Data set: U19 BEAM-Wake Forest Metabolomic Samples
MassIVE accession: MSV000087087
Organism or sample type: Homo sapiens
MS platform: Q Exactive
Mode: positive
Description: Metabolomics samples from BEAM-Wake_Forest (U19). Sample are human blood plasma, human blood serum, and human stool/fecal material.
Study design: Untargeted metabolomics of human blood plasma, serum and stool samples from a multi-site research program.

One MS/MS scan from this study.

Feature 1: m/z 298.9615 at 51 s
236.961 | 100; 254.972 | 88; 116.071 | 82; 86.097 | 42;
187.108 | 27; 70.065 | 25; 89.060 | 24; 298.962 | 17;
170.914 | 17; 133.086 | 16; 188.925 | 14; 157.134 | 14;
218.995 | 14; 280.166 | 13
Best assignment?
Precursor loses CO2 to 254.972. By mass alone: 89.060 C4H9O2+, 86.097 C5H12N+, 70.065 C4H8N+. Commonly read as 89.060 (polyethylene glycol unit), 86.097 (leucine or isoleucine immonium), 70.065 (proline immonium), though other structures fit.
